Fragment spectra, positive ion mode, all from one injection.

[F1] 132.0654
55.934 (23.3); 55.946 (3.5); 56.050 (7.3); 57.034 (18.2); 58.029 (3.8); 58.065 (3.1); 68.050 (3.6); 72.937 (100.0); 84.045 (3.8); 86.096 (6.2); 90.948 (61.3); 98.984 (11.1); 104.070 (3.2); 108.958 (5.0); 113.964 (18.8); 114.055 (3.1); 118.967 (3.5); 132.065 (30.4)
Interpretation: Tentative composition C5H10NO3+. Much of the strong signal is not assigned to this ion. The spectrum may be mixed. Elutes at 849 s. CE 60.

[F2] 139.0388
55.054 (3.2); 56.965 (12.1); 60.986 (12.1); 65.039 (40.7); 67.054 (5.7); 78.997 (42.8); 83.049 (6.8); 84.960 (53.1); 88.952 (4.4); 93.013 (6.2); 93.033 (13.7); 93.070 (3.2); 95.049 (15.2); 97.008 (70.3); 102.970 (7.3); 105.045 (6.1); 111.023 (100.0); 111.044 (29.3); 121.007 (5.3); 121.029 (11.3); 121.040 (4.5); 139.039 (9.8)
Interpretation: Tentative composition C7H7O3+. Possibly formed in the source. Much of the strong signal is not assigned to this ion. The spectrum may be mixed. Elutes at 849 s. CE 60.

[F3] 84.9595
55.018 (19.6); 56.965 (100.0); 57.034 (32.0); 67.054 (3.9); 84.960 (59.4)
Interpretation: Likely inorganic or metal-containing ion. Estimated probability 0.80. The spectrum may be mixed. Elutes at 849 s. CE 60.

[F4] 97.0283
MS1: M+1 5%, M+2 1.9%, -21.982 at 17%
53.002 (2.5) (C3HO+ (loss of C2H4O)); 55.935 (3.7); 60.986 (1.8); 69.033 (41.1) (C4H5O+ (loss of CO)); 70.029 (3.1); 71.013 (7.5) (C3H3O2+ (loss of C2H2)); 78.997 (7.1); 79.054 (2.2); 97.028 (100.0) (precursor)
Interpretation: Tentative composition C5H5O2+. This spectrum alone may not be enough to confirm it. Estimated probability 0.82. Elutes at 850 s. CE 60.
Ranked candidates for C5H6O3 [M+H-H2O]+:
  0.33 2-hydroxyethyl prop-2-ynoate, C#CC(=O)OCCO
  0.06 2,3-dihydro-1,4-dioxepin-5-one, O=C1C=COCCO1
  0.04 ethenyl (E)-3-hydroxyprop-2-enoate, C=COC(=O)C=CO
  0.03 3-methylidene-1,4-dioxan-2-one, C=C1OCCOC1=O
  0.54 none of these

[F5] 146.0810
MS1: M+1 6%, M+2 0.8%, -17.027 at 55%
55.018 (1.3) (C3H3O+ (loss of C3H9NO2)); 55.934 (2.6); 56.050 (2.6) (C3H6N+ (loss of C3H6O3)); 56.942 (4.5); 57.034 (17.6) (C3H5O+ (loss of C3H7NO2)); 58.065 (0.9) (C3H8N+ (loss of C3H4O3)); 59.930 (2.2); 60.938 (1.6); 68.049 (5.2) (C4H6N+ (loss of C2H6O3)); 69.033 (2.8) (C4H5O+ (loss of C2H7NO2)); 70.065 (3.2) (C4H8N+ (loss of C2H4O3)); 71.049 (1.4) (C4H7O+ (loss of C2H5NO2)); 72.937 (13.3); 82.065 (4.3) (C5H8N+ (loss of CH2O2 + H2O)); 86.060 (8.9) (C4H8NO+ (loss of C2H4O2)); 86.993 (1.0); 87.044 (2.4) (C4H7O2+ (loss of C2H5NO)); 90.948 (7.8); 91.054 (1.3); 98.060 (1.5) (C5H8NO+ (loss of CH4O2)); 100.024 (0.9); 100.047 (1.7); 100.076 (10.5) (C5H10NO+ (loss of CH2O2)); 102.948 (0.9); 104.963 (1.9); 105.003 (2.0); 113.964 (9.3); 116.071 (8.8) (C5H10NO2+ (loss of CH2O)); 117.966 (1.2); 118.065 (1.8); 118.968 (3.7); 128.019 (1.1); 128.070 (1.1) (C6H10NO2+ (loss of H2O)); 131.974 (2.6); 131.982 (1.6); 146.081 (100.0) (precursor)
Interpretation: Tentative composition C6H12NO3+. Estimated probability 0.58. Elutes at 850 s. CE 60.

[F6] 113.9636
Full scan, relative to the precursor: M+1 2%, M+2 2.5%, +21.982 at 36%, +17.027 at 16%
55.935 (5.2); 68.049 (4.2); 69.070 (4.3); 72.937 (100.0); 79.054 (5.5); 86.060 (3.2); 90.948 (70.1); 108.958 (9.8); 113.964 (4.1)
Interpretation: Reads as iron adduct ion (FeC2H4NO+). Estimated probability 0.97. Elutes at 850 s. CE 60.

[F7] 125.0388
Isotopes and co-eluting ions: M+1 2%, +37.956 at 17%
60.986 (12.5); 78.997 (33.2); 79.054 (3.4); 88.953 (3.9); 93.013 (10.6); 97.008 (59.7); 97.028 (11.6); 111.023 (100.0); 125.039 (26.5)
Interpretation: Reads as aluminium adduct ion (AlC2H10O4+). Estimated probability 0.86. Elutes at 850 s. CE 60.

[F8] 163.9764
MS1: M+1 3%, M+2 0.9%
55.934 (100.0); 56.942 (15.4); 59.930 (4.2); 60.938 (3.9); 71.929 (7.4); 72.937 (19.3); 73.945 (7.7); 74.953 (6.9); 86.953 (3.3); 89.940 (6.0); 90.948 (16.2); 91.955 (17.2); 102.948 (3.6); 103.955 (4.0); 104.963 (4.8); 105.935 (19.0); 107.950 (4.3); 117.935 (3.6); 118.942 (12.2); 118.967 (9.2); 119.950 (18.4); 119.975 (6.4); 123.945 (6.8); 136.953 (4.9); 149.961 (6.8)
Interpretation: Likely inorganic or metal-containing ion. Estimated probability 0.80. Elutes at 851 s. CE 60.

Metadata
Mass spectrometer: Thermo Q Exactive Orbitrap
Sample metadata: run type: pooled QC; method: positive mode; material: Plant; chromatography: Reversed phase; ACQUITY UPLC BEH C18 (100 x 2.1mm,1.7um)
Project: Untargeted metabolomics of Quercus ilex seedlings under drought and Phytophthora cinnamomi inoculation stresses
